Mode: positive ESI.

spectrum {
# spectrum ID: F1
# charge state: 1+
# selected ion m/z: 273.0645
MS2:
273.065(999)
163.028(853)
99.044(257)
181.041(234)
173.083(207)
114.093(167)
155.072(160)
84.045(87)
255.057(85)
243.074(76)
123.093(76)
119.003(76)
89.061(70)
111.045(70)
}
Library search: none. Formula candidates: C9H13N4O4S+ (score 0.14, explains 54%). Fragments with one fitting formula: 99.044 C5H7O2+, 89.061 C4H9O2+, 84.045 C4H6NO+. RT 192 s.

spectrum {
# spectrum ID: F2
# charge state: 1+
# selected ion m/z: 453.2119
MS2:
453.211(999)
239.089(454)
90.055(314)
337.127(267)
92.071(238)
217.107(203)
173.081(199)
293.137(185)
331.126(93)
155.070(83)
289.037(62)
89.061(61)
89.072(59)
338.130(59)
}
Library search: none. No formula scored well. Fragments with one fitting formula: 92.071 C3H10NO2+, 90.055 C3H8NO2+. RT 190 s.

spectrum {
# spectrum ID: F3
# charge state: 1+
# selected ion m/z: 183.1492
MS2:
156.138(999) "C9H18NO+ loss of HCN"
113.964(472)
131.974(292)
100.076(145) "C5H10NO+ loss of C5H9N"
159.969(136)
100.113(127) "C6H14N+ loss of C4H5NO"
183.149(127) "C10H19N2O+ precursor"
157.142(122)
85.065(102) "C5H9O+ loss of C5H10N2"
141.959(82)
83.086(68) "C6H11+"
84.960(59)
90.948(42)
95.087(37)
}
C10H19N2O+; most likely C10H18N2O as [M+H]+. No structure assigned. This scan alone may not settle the call. Estimated probability 0.86. RT 183 s.

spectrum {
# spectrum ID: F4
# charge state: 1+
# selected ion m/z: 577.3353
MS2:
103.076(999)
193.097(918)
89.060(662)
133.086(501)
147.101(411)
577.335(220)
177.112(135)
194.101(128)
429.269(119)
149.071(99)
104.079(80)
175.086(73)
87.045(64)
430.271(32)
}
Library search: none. No formula scored well. Fragments with one fitting formula: 89.060 C4H9O2+, 87.045 C4H7O2+. Possible markers: 89.060 (polyethylene glycol unit). RT 184 s.

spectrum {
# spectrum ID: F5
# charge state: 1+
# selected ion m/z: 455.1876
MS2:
239.089(999) "C10H16NaO5+"
455.188(218) "C20H32NaO10+ precursor"
240.092(127)
173.081(26)
217.107(24)
}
Ion formula probably C20H32NaO10+. Estimated probability 0.66. RT 182 s.

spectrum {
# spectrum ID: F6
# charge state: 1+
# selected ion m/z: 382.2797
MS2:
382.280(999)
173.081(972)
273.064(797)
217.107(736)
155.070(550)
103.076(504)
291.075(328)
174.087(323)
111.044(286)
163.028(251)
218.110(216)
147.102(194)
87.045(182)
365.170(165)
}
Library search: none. No formula scored well. Fragments with one fitting formula: 103.076 C5H11O2+, 87.045 C4H7O2+. RT 189 s.

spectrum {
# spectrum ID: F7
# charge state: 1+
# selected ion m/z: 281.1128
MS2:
219.076(999) "C11H11N2O3+ loss of C2H6O2"
237.087(410) "C11H13N2O4+ loss of C2H4O"
107.072(306)
193.097(284) "C10H13N2O2+ loss of C3H4O3"
89.060(269) "C4H9O2+"
220.080(155)
175.050(152) "C9H7N2O2+"
147.055(78) "C8H7N2O+"
149.071(72) "C8H9N2O+"
193.061(62) "C9H9N2O3+ loss of C4H8O2"
238.090(59)
239.089(44)
194.101(36)
114.092(31)
}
Ion formula probably C13H17N2O5+. Class: Benzene and substituted derivatives. This scan alone may not settle the call. Estimated probability 0.89. RT 183 s.
Chance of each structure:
Cc1ccc(NC(=O)OCCO)cc1NC(=O)OCCO as [M+H-H2O]+ (27%)
C=COC(=O)Nc1cc(NC(=O)OCCO)ccc1C as [M+H]+ (in silico) (3%)
something else (70%)

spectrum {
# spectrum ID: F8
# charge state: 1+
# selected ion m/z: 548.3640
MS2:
103.076(999) "C5H11O2+"
147.102(389) "C7H15O3+"
548.364(120) "C24H54NO12+ precursor"
89.060(64) "C4H9O2+"
104.079(59)
133.086(52) "C6H13O3+"
148.105(35)
117.091(34)
}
Tentatively COCCOCCOCCOCCOCCOCCOCCOCCOCCOCCOCCOC (C24H50O12, [M+NH4]+). Class: Organooxygen compounds. Estimated probability 0.56. RT 185 s.
Chance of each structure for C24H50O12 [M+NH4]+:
COCCOCCOCCOCCOCCOCCOCCOCCOCCOCCOCCOC (56%)
something else (44%)

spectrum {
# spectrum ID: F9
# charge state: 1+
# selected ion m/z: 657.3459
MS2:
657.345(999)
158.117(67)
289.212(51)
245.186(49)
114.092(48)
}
Ion formula probably C28H58KO14+. Another ion of the same compound would help confirm this. RT 194 s.

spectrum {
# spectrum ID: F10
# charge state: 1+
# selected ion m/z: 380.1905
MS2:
173.081(999) "C8H13O4+"
217.107(659) "C10H17O5+"
155.070(270)
111.044(155) "C6H7O2+"
174.084(97)
345.154(94) "C16H25O8+ loss of H2O + NH3"
218.110(85)
129.055(67) "C6H9O3+"
235.117(54) "C10H19O6+"
101.060(51) "C5H9O2+"
273.064(46)
103.076(32)
199.096(29)
156.074(25)
}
Likely O=C(O)CCCCC(=O)OCCOCCOC(=O)CCCCC(=O)O (C16H26O9, [M+NH4]+). Class: Carboxylic acids and derivatives. Estimated probability 0.77. RT 191 s.
Chance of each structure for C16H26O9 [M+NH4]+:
O=C(O)CCCCC(=O)OCCOCCOC(=O)CCCCC(=O)O (77%)
something else (23%)

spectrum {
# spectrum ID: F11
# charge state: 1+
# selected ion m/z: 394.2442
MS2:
217.107(999) "C10H17O5+"
155.072(906)
173.081(872) "C8H13O4+"
261.134(832) "C12H21O6+"
394.244(807) "C18H36NO8+ precursor"
103.076(643) "C5H11O2+"
87.045(299)
111.046(259)
129.056(230) "C6H9O3+"
88.077(210) "C4H10NO+"
349.189(186)
333.159(138)
147.103(129)
133.088(114)
}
Ion formula probably C18H36NO8+. Estimated probability 0.80. RT 187 s.

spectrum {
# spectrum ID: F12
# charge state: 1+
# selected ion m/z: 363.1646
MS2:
173.081(999) "C8H13O4+"
217.107(551) "C10H17O5+"
155.070(384)
111.044(211) "C6H7O2+"
174.084(104)
129.055(92) "C6H9O3+"
218.110(75)
101.060(69) "C5H9O2+"
83.050(38)
199.096(35)
156.073(34)
345.154(25)
147.065(24)
}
Tentatively O=C(O)CCCCC(=O)OCCOCCOC(=O)CCCCC(=O)O (C16H26O9, [M+H]+). Class: Carboxylic acids and derivatives. Estimated probability 0.57. RT 189 s.
Chance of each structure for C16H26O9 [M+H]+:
O=C(O)CCCCC(=O)OCCOCCOC(=O)CCCCC(=O)O (57%)
something else (43%)

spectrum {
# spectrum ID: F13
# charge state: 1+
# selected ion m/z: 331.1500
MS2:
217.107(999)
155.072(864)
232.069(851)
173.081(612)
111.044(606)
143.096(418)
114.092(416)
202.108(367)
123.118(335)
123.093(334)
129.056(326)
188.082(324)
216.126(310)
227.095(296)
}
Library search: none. No formula scored well. Mass differences fit C5H7NO3 to 202.108. RT 182 s.

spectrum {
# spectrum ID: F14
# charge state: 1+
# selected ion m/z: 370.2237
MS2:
123.092(999) "C7H11N2+"
248.139(328) "C13H18N3O2+"
100.076(316) "C5H10NO+"
297.134(266) "C16H17N4O2+ loss of C4H11N"
149.071(252) "C8H9N2O+"
222.160(122) "C12H20N3O+"
370.223(96) "C20H28N5O2+ precursor"
124.095(80)
75.100(69)
298.138(62)
249.143(49)
108.070(40)
253.145(37)
175.053(37)
}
C20H28N5O2+; most likely C20H27N5O2 as [M+H]+. No structure assigned. Estimated probability 0.90. RT 195 s.

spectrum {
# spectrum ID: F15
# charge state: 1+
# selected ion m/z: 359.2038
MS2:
359.204(999) "C16H32NaO7+ precursor"
317.157(114) "C13H26NaO7+ loss of C3H6"
318.160(21)
}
C16H32NaO7+; most likely C16H32O7 as [M+Na]+. No structure assigned. This scan alone may not settle the call. Estimated probability 0.75. RT 188 s.
Chance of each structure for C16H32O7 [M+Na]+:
C=CCOCCOCCOCCOCCOCCOCCOC (20%)
something else (80%)

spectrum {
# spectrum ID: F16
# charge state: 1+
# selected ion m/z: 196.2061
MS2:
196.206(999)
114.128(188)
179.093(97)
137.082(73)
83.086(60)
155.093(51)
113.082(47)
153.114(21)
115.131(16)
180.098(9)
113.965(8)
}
Likely N,N-Dicyclohexylmethylamine, CN(C1CCCCC1)C1CCCCC1 (C13H25N, [M+H]+). RT 187 s.

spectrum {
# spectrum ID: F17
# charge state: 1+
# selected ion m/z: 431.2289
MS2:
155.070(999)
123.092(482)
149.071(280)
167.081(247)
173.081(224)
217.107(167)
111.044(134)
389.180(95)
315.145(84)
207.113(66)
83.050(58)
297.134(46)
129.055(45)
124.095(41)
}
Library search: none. Formula candidates: C22H31N4O5+ (score 0.23, explains 92%). Fragments with one fitting formula: 123.092 C7H11N2+, 83.050 C5H7O+. RT 190 s.

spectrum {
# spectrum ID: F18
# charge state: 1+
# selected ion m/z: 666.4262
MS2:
103.076(999) "C5H11O2+"
89.060(934) "C4H9O2+"
133.086(640) "C6H13O3+"
147.101(408) "C7H15O3+"
177.112(194) "C8H17O4+"
87.045(141)
104.080(77)
134.091(75)
649.415(68)
117.093(64)
175.099(59)
90.064(49)
193.099(29)
131.072(27)
}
Likely COCCOCCOCCOCCOCCOCCOCCOCCOCCOCCOCCOCCOCCOCCO (C29H60O15, [M+NH4]+). Class: Organooxygen compounds. Estimated probability 0.72. RT 182 s.
Chance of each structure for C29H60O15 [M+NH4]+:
COCCOCCOCCOCCOCCOCCOCCOCCOCCOCCOCCOCCOCCOCCO (72%)
something else (28%)

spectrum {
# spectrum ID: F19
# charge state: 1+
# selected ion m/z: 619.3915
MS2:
103.076(999) "C5H11O2+"
147.101(295) "C7H15O3+"
89.060(145) "C4H9O2+"
123.093(118)
149.071(109)
133.086(92) "C6H13O3+"
193.097(89)
155.072(64)
217.107(63) "C10H17O5+"
87.045(52) "C4H7O2+"
104.080(50)
178.063(47)
117.093(42)
237.127(39)
}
C28H59O14+; most likely C28H58O14 as [M+H]+. No structure assigned. This scan alone may not settle the call. Estimated probability 0.82. RT 197 s.
Chance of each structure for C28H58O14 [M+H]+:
COCCOCCOCCOCCOCCOCCOCCOCCOCCOCCOCCOCCOCCOC (48%)
something else (52%)

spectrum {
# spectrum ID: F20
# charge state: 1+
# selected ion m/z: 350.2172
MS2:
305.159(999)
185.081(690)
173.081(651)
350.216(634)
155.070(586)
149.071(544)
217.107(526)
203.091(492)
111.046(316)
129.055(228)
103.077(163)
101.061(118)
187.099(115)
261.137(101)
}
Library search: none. Formula candidates: C16H32NO7+ (score 0.57, explains 62%). If C16H32NO7+: peaks explained: 305.159 C14H25O7+, 217.107 C10H17O5+, 203.091 C9H15O5+, 185.081 C9H13O4+, 173.081 C8H13O4+, 129.055 C6H9O3+. Mass differences fit C2H7N to 305.159. RT 181 s.

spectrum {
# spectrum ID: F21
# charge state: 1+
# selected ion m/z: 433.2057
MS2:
155.070(999)
433.206(310) "C20H33O10+ precursor"
173.081(219) "C8H13O4+"
111.044(154) "C6H7O2+"
217.107(151) "C10H17O5+"
156.074(99)
389.180(84) "C18H29O9+ loss of C2H4O"
83.050(71) "C5H7O+"
129.055(56) "C6H9O3+"
127.075(54) "C7H11O2+"
362.122(23)
261.133(23)
101.060(22)
345.153(21)
}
Tentatively 1,4,7,14,17,20-hexaoxacyclohexacosane-8,13,21,26-tetrone, O=C1CCCCC(=O)OCCOCCOC(=O)CCCCC(=O)OCCOCCO1 (C20H32O10, [M+H]+). Class: Carboxylic acids and derivatives. Estimated probability 0.67. RT 196 s.
Chance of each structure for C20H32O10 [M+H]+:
1,4,7,14,17,20-hexaoxacyclohexacosane-8,13,21,26-tetrone, O=C1CCCCC(=O)OCCOCCOC(=O)CCCCC(=O)OCCOCCO1 (67%)
something else (33%)

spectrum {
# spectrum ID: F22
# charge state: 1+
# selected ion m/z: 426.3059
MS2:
426.306(999) "C20H44NO8+ precursor"
103.076(608) "C5H11O2+"
89.060(356) "C4H9O2+"
173.081(309) "C8H13O4+"
147.102(254) "C7H15O3+"
155.070(230)
87.045(220) "C4H7O2+"
158.118(208) "C8H16NO2+"
133.086(196) "C6H13O3+"
129.091(187) "C7H13O2+"
114.092(170) "C6H12NO+"
174.087(149)
111.044(115) "C6H7O2+"
217.107(106) "C10H17O5+"
}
Ion formula probably C20H44NO8+. Another ion of the same compound would help confirm this. Estimated probability 0.59. RT 197 s.

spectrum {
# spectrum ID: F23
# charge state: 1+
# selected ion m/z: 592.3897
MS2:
103.076(999) "C5H11O2+"
147.101(371) "C7H15O3+"
592.390(103) "C26H58NO13+ precursor"
89.060(68) "C4H9O2+"
104.079(60)
133.086(54) "C6H13O3+"
117.091(36)
148.105(32)
}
Tentatively COCCOCCOCCOCCOCCOCCOCCOCCOCCOCCOCCOCCOC (C26H54O13, [M+NH4]+). Class: Organooxygen compounds. Estimated probability 0.58. RT 191 s.
Chance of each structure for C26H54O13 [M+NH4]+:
COCCOCCOCCOCCOCCOCCOCCOCCOCCOCCOCCOCCOC (58%)
something else (42%)

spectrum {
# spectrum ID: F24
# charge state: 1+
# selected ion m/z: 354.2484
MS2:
103.076(999) "C5H11O2+"
147.102(336) "C7H15O3+"
87.045(282) "C4H7O2+"
89.060(221) "C4H9O2+"
129.091(217) "C7H13O2+"
100.076(180)
85.065(160) "C5H9O+"
354.248(135) "C16H36NO7+ precursor"
144.102(120)
133.086(120) "C6H13O3+"
173.117(106) "C9H17O3+"
193.097(82)
101.060(75) "C5H9O2+"
104.079(59)
}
C16H36NO7+; most likely C16H32O7 as [M+NH4]+. No structure assigned. Class: Organooxygen compounds. Estimated probability 0.85. RT 194 s.

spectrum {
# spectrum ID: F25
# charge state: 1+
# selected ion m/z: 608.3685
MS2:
103.076(999) "C5H11O2+"
147.047(421) "C6H11O2S+"
147.102(332) "C7H15O3+"
191.073(214)
95.016(153) "C2H7O2S+"
235.099(101) "C10H19O4S+"
89.060(82) "C4H9O2+"
165.058(77)
104.079(58)
133.086(54) "C6H13O3+"
117.091(54) "C6H13O2+"
114.092(52)
121.032(47) "C4H9O2S+"
87.045(39)
}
Ion formula probably C26H58NO12S+. Estimated probability 0.85. RT 186 s.

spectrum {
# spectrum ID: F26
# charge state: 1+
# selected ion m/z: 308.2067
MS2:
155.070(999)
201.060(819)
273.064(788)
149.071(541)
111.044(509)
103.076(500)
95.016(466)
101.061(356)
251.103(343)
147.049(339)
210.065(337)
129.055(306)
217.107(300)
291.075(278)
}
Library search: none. No formula scored well. Fragments with one fitting formula: 103.076 C5H11O2+. RT 188 s.

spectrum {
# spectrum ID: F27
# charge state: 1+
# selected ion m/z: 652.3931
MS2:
103.076(999) "C5H11O2+"
147.047(380) "C6H11O2S+"
147.102(356) "C7H15O3+"
191.073(234)
95.016(142) "C2H7O2S+"
235.100(105) "C10H19O4S+"
165.058(70)
89.060(57) "C4H9O2+"
117.091(56) "C6H13O2+"
121.032(52) "C4H9O2S+"
133.086(49) "C6H13O3+"
104.079(49)
87.045(38)
145.068(35)
}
Ion formula probably C28H62NO13S+. Estimated probability 0.53. RT 188 s.

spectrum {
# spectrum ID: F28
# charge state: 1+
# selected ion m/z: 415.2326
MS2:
123.092(999) "C7H11N2+"
315.145(770) "C16H19N4O3+"
167.081(635) "C8H11N2O2+"
149.071(356) "C8H9N2O+"
316.148(182)
83.086(118) "C6H11+"
124.095(81)
168.085(59)
397.224(58) "C22H29N4O3+ loss of H2O"
89.060(58)
297.134(38)
106.065(32)
150.074(31)
133.086(29)
}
Ion formula probably C22H31N4O4+. Estimated probability 0.78. RT 183 s.

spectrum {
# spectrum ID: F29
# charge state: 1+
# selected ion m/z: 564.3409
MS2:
103.076(999) "C5H11O2+"
147.047(390) "C6H11O2S+"
147.101(329) "C7H15O3+"
191.073(214)
95.016(119) "C2H7O2S+"
235.099(100) "C10H19O4S+"
165.058(65) "C6H13O3S+"
104.079(58)
89.060(55) "C4H9O2+"
133.086(48) "C6H13O3+"
135.047(40) "C5H11O2S+"
179.073(40)
87.044(38)
121.032(37)
}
Ion formula probably C24H54NO11S+. Estimated probability 0.86. RT 182 s.

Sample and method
Sample origin: Homo sapiens
Mass spectrometer: Q Exactive
Study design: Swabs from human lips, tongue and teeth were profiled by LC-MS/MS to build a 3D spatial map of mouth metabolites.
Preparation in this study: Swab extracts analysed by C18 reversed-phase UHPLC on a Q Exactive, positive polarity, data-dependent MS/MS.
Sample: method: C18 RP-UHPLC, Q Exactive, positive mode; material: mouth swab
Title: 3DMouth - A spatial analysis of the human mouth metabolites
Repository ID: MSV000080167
